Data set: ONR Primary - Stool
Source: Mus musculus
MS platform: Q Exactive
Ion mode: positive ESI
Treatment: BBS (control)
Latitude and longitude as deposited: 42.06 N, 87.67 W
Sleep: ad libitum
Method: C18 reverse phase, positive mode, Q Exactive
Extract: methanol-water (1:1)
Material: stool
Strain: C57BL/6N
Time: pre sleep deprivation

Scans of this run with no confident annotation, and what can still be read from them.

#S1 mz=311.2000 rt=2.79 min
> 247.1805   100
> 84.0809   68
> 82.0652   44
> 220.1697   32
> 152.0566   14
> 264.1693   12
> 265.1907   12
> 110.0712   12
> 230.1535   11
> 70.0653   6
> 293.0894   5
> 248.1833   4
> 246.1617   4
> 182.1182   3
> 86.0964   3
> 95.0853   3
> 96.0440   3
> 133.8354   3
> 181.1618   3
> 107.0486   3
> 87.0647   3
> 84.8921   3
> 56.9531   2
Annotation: By mass alone: 110.0712 C5H8N3+, 84.0809 C5H10N+, 82.0652 C5H8N+, 70.0653 C4H8N+.

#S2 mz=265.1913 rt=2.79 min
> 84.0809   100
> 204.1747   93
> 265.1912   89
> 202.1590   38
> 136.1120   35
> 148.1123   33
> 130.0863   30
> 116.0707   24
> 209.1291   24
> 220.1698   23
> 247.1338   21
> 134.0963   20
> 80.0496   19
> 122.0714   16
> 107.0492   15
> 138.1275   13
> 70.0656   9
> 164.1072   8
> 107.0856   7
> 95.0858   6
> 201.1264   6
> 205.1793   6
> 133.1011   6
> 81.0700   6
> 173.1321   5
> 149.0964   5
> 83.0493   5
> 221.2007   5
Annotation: Tentative composition C15H25N2O2+. This scan alone may not settle the call.
Peak assignments: 70.0656 C4H8N+ (C11H17NO2 lost); 80.0496 C5H6N+ (C10H19NO2 lost); 81.0700 C6H9+ (C9H16N2O2 lost); 83.0493 C5H7O+ (C10H18N2O lost); 84.0809 C5H10N+ (C10H15NO2 lost); 95.0858 C7H11+ (C8H14N2O2 lost); 107.0492 C7H7O+ (C8H18N2O lost); 107.0856 C8H11+ (C7H14N2O2 lost); 116.0707 C5H10NO2+ (C10H15N lost); 130.0863 C6H12NO2+ (C9H13N lost); 133.1011 C10H13+ (C5H12N2O2 lost); 134.0963 C9H12N+ (C6H13NO2 lost); 136.1120 C9H14N+ (C6H11NO2 lost); 138.1275 C9H16N+ (C6H9NO2 lost); 148.1123 C10H14N+ (C5H11NO2 lost); 149.0964 C10H13O+ (C5H12N2O lost); 164.1072 C10H14NO+ (C5H11NO lost); 173.1321 C13H17+ (C2H8N2O2 lost); 201.1264 C14H17O+ (CH8N2O lost); 202.1590 C14H20N+ (CH5NO2 lost); 204.1747 C14H22N+ (CH3NO2 lost); 209.1291 C11H17N2O2+ (C4H8 lost); 220.1698 C14H22NO+ (CH3NO lost); 221.2007 C14H25N2+ (CO2 lost); 265.1912 C15H25N2O2+ (precursor)

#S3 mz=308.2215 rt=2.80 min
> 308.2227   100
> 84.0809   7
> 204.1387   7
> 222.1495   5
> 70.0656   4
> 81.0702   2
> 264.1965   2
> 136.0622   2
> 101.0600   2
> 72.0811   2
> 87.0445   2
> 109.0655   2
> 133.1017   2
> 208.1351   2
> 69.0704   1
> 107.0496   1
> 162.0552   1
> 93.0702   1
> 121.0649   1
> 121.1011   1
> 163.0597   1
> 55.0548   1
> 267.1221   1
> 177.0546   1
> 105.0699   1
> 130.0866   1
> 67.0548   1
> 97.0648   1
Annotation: Ion C18H30NO3+, likely [M+H]+ of C18H29NO3; structure open. This scan alone may not settle the call.
Peak assignments: 55.0548 C4H7+; 67.0548 C5H7+; 69.0704 C5H9+; 70.0656 C4H8N+; 72.0811 C4H10N+; 81.0702 C6H9+; 84.0809 C5H10N+; 87.0445 C4H7O2+; 93.0702 C7H9+; 97.0648 C6H9O+; 101.0600 C5H9O2+; 105.0699 C8H9+; 107.0496 C7H7O+; 109.0655 C7H9O+ (C11H21NO2 lost); 121.0649 C8H9O+ (C10H21NO2 lost); 121.1011 C9H13+ (C9H17NO3 lost); 130.0866 C6H12NO2+ (C12H18O lost); 133.1017 C10H13+ (C8H17NO3 lost); 162.0552 C9H8NO2+ (C9H22O lost); 204.1387 C13H18NO+ (C5H12O2 lost); 222.1495 C13H20NO2+ (C5H10O lost); 264.1965 C16H26NO2+ (C2H4O lost); 308.2227 C18H30NO3+ (precursor)

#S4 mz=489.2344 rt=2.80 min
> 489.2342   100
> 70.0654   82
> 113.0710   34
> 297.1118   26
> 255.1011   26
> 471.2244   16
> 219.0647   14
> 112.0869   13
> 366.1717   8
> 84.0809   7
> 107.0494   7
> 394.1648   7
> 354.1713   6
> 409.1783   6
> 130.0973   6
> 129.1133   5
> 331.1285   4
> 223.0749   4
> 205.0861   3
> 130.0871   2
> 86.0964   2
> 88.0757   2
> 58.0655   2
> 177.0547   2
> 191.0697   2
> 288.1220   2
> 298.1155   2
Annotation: Losses from the precursor: H2O to 471.2244. By mass alone: 130.0973 C5H12N3O+, 129.1133 C5H13N4+, 113.0710 C5H9N2O+, 112.0869 C5H10N3+, 107.0494 C7H7O+, 84.0809 C5H10N+, 70.0654 C4H8N+. Tentative formulas, best first: C24H33N4O7+, score 0.41.

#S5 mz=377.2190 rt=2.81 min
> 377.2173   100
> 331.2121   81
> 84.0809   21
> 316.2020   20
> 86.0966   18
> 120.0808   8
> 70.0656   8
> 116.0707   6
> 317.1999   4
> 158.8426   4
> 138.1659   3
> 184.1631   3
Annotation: By mass alone: 120.0808 C8H10N+, 116.0707 C5H10NO2+, 86.0966 C5H12N+, 84.0809 C5H10N+, 70.0656 C4H8N+. Tentative formulas, best first: C19H29N4O4+, score 0.25.

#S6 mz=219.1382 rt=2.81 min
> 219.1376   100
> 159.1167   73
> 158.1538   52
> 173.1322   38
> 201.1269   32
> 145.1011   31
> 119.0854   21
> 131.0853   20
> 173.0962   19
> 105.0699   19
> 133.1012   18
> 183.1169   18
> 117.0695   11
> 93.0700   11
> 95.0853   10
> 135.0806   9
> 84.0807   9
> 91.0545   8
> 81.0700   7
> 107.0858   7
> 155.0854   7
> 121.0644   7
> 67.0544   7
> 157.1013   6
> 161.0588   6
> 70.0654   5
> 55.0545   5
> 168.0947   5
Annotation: Losses from the precursor: H2O to 201.1269, CH2O2 to 173.1322, C2H6O to 173.0962, C2H4O2 to 159.1167. By mass alone: 173.1322 C13H17+, 159.1167 C12H15+, 157.1013 C12H13+, 145.1011 C11H13+, 135.0806 C9H11O+, 133.1012 C10H13+, 131.0853 C10H11+, 119.0854 C9H11+, 117.0695 C9H9+, 107.0858 C8H11+, 105.0699 C8H9+, 95.0853 C7H11+, 93.0700 C7H9+, 91.0545 C7H7+, 84.0807 C5H10N+, 81.0700 C6H9+, 70.0654 C4H8N+, 67.0544 C5H7+, 55.0545 C4H7+.

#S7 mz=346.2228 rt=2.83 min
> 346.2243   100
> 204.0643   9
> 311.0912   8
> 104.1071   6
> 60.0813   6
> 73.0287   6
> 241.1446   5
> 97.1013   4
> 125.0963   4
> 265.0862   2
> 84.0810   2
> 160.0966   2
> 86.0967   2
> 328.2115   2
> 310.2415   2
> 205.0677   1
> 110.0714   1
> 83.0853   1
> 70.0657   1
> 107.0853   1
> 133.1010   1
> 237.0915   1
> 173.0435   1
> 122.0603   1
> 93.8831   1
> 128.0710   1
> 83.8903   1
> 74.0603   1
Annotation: Tentative composition C17H32NO6+. This scan alone may not settle the call.
Peak assignments: 60.0813 C3H10N+; 70.0657 C4H8N+; 73.0287 C3H5O2+; 74.0603 C3H8NO+; 83.0853 C6H11+; 84.0810 C5H10N+; 86.0967 C5H12N+; 97.1013 C7H13+; 104.1071 C5H14NO+; 107.0853 C8H11+; 122.0603 C7H8NO+; 125.0963 C8H13O+; 128.0710 C6H10NO2+; 133.1010 C10H13+; 160.0966 C7H14NO3+ (C10H18O3 lost); 241.1446 C13H21O4+ (C4H11NO2 lost); 328.2115 C17H30NO5+ (H2O lost); 346.2243 C17H32NO6+ (precursor)

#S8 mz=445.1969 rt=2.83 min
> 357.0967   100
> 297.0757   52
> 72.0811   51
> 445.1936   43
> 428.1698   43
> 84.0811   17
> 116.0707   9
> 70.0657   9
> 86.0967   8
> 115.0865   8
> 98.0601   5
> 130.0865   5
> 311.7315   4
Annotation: Losses from the precursor: NH3 to 428.1698. Tentative formulas, best first: C23H29N2O7+, score 0.64; C24H33N2O2S2+, score 0.24. Under C23H29N2O7+: fragment formulas: 428.1698 C23H26NO7+, 357.0967 C19H17O7+, 297.0757 C17H13O5+, 130.0865 C6H12NO2+, 116.0707 C5H10NO2+, 115.0865 C5H11N2O+, 98.0601 C5H8NO+, 86.0967 C5H12N+, 84.0811 C5H10N+, 72.0811 C4H10N+, 70.0657 C4H8N+.

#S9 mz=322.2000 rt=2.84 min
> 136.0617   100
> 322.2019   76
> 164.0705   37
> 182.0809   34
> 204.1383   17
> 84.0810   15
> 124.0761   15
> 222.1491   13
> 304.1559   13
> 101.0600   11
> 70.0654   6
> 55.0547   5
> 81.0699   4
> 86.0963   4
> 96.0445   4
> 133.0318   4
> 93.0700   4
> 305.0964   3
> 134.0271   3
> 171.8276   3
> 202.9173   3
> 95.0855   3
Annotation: The ion is C18H28NO4+.
Peak assignments: 55.0547 C4H7+; 70.0654 C4H8N+; 81.0699 C6H9+; 84.0810 C5H10N+; 86.0963 C5H12N+; 101.0600 C5H9O2+; 124.0761 C7H10NO+ (C11H18O3 lost); 164.0705 C9H10NO2+ (C9H18O2 lost); 182.0809 C9H12NO3+ (C9H16O lost); 204.1383 C13H18NO+ (C5H10O3 lost); 222.1491 C13H20NO2+ (C5H8O2 lost); 322.2019 C18H28NO4+ (precursor)

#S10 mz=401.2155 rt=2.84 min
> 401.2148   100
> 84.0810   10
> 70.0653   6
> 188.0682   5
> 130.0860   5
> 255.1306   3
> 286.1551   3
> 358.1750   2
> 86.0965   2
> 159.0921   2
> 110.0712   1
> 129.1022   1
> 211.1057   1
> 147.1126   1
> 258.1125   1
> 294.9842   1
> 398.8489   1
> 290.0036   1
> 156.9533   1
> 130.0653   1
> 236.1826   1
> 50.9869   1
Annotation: By mass alone: 159.0921 C10H11N2+, 147.1126 C6H15N2O2+, 130.0653 C9H8N+, 129.1022 C6H13N2O+, 110.0712 C5H8N3+, 86.0965 C5H12N+, 84.0810 C5H10N+, 70.0653 C4H8N+.

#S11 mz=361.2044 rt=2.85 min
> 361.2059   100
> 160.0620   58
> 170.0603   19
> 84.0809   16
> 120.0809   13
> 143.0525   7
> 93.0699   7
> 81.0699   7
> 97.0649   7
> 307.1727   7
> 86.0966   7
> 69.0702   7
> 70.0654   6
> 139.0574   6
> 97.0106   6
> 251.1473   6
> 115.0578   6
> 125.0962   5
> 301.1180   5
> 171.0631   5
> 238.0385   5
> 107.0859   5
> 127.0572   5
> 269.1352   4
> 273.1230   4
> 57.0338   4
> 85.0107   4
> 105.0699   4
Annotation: Losses from the precursor: 3 H2O to 307.1727. By mass alone: 125.0962 C8H13O+, 120.0809 C8H10N+, 107.0859 C8H11+, 105.0699 C8H9+, 97.0649 C6H9O+, 93.0699 C7H9+, 86.0966 C5H12N+, 84.0809 C5H10N+, 81.0699 C6H9+, 70.0654 C4H8N+, 69.0702 C5H9+, 57.0338 C3H5O+.

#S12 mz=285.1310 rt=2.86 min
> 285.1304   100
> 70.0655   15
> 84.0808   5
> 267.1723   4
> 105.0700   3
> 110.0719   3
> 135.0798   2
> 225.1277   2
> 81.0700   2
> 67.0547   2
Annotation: By mass alone: 105.0700 C8H9+, 84.0808 C5H10N+, 81.0700 C6H9+, 70.0655 C4H8N+, 67.0547 C5H7+.

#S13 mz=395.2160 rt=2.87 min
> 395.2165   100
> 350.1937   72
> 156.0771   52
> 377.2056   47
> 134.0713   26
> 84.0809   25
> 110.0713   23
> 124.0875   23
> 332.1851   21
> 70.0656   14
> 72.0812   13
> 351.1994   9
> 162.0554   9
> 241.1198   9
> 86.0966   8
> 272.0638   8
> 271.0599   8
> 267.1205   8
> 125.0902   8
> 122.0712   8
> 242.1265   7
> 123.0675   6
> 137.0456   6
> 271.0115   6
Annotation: Ion C18H32N2NaO6+, likely [M+Na]+ of C18H32N2O6; structure open. Likely class: Carboxylic acids and derivatives. This ion alone may not settle the call.
Peak assignments: 70.0656 C4H8N+; 72.0812 C4H10N+; 84.0809 C5H10N+; 86.0966 C5H12N+; 162.0554 C9H8NO2+; 242.1265 C11H18N2O4+•; 267.1205 C12H20NaO5+ (C6H12N2O lost); 350.1937 C17H29NNaO5+ (CH3NO lost); 377.2056 C18H30N2NaO5+ (H2O lost); 395.2165 C18H32N2NaO6+ (precursor)

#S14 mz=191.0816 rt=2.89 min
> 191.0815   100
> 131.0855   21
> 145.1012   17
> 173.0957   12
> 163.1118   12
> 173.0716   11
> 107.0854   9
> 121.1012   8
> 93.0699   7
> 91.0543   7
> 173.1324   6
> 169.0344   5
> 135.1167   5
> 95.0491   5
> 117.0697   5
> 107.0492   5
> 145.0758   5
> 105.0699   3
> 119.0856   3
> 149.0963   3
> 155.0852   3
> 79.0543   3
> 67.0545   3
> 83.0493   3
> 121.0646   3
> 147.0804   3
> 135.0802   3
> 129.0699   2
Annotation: The ion is C10H11N2O2+. This scan alone may not settle the call.

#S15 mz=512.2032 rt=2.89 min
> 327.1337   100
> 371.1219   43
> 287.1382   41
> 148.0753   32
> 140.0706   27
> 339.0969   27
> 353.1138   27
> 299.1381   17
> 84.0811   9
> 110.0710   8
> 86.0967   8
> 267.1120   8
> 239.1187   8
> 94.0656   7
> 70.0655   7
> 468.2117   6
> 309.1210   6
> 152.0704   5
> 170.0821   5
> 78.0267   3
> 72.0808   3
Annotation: Tentative composition C26H30N3O8+.
Peak assignments: 70.0655 C4H8N+; 84.0811 C5H10N+; 86.0967 C5H12N+; 94.0656 C6H8N+; 110.0710 C5H8N3+; 140.0706 C7H10NO2+; 148.0753 C9H10NO+; 152.0704 C8H10NO2+; 170.0821 C8H12NO3+; 239.1187 C15H15N2O+; 267.1120 C16H15N2O2+; 287.1382 C16H19N2O3+; 299.1381 C17H19N2O3+; 327.1337 C18H19N2O4+ (C8H11NO4 lost); 339.0969 C18H15N2O5+ (C8H15NO3 lost); 353.1138 C19H17N2O5+ (C7H13NO3 lost); 468.2117 C25H30N3O6+ (CO2 lost)

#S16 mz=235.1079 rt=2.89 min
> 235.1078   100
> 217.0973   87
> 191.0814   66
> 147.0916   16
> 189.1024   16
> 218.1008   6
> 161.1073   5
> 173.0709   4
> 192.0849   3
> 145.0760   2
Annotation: [M+H]+ of C12H14N2O3; best candidate, uncertain: 4-(2-hydroxyethyl)-6,7-dimethyl-1H-quinoxaline-2,3-dione, Cc1cc2[nH]c(=O)c(=O)n(CCO)c2cc1C.
Peak assignments: 147.0916 C9H11N2+ (C3H4O3 lost); 161.1073 C10H13N2+ (C2H2O3 lost); 173.0709 C10H9N2O+ (C2H6O2 lost); 189.1024 C11H13N2O+ (CH2O2 lost); 191.0814 C10H11N2O2+ (C2H4O lost); 217.0973 C12H13N2O2+ (H2O lost); 235.1078 C12H15N2O3+ (precursor)
Candidates for C12H14N2O3 [M+H]+, with the chance of each: 4-(2-hydroxyethyl)-6,7-dimethyl-1H-quinoxaline-2,3-dione, Cc1cc2[nH]c(=O)c(=O)n(CCO)c2cc1C, p=0.56; other, p=0.44

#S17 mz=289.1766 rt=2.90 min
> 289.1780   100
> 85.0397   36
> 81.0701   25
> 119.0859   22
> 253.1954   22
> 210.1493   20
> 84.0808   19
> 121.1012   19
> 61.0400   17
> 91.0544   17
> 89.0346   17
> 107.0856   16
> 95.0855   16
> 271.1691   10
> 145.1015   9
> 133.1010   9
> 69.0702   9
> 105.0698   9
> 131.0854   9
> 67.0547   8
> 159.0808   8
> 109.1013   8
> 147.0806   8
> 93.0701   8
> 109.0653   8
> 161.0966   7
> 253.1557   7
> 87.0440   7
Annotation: Losses from the precursor: 2 H2O to 253.1557. Tentative formulas, best first: C13H25N2O5+, score 0.68. The first would be C13H24N2O5 as [M+H]+. Under C13H25N2O5+: peaks explained: 253.1557 C13H21N2O3+, 210.1493 C12H20NO2+, 161.0966 C11H13O+, 159.0808 C11H11O+, 147.0806 C10H11O+, 145.1015 C11H13+, 133.1010 C10H13+, 131.0854 C10H11+, 121.1012 C9H13+, 119.0859 C9H11+, 109.1013 C8H13+, 109.0653 C7H9O+, 107.0856 C8H11+, 105.0698 C8H9+, 95.0855 C7H11+, 93.0701 C7H9+, 91.0544 C7H7+, 89.0346 C2H5N2O2+, 85.0397 C3H5N2O+, 84.0808 C5H10N+, 81.0701 C6H9+, 69.0702 C5H9+, 67.0547 C5H7+.

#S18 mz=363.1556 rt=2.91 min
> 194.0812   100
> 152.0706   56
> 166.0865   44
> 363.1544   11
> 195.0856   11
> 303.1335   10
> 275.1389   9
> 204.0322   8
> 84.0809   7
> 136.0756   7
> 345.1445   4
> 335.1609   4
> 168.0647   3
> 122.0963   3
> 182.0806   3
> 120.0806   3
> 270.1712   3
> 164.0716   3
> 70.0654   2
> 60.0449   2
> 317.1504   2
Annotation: Tentative composition C18H23N2O6+.
Peak assignments: 84.0809 C5H10N+; 136.0756 C8H10NO+; 152.0706 C8H10NO2+; 166.0865 C9H12NO2+ (C9H11NO4 lost); 194.0812 C10H12NO3+ (C8H11NO3 lost); 275.1389 C15H19N2O3+ (C3H4O3 lost); 303.1335 C16H19N2O4+ (C2H4O2 lost); 345.1445 C18H21N2O5+ (H2O lost); 363.1544 C18H23N2O6+ (precursor)

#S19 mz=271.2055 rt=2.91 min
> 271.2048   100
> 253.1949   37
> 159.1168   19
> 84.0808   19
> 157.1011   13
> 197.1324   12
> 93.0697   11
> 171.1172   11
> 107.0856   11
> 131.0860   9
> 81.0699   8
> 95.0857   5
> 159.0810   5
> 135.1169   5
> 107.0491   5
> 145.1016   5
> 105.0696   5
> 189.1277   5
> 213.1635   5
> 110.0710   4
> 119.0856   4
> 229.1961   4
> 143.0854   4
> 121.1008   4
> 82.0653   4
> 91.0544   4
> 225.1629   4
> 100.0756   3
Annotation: Losses from the precursor: H2O to 253.1949, C2H2O to 229.1961. By mass alone: 171.1172 C13H15+, 159.1168 C12H15+, 157.1011 C12H13+, 145.1016 C11H13+, 143.0854 C11H11+, 135.1169 C10H15+, 131.0860 C10H11+, 121.1008 C9H13+, 119.0856 C9H11+, 107.0856 C8H11+, 107.0491 C7H7O+, 105.0696 C8H9+, 95.0857 C7H11+, 93.0697 C7H9+, 91.0544 C7H7+, 81.0699 C6H9+.
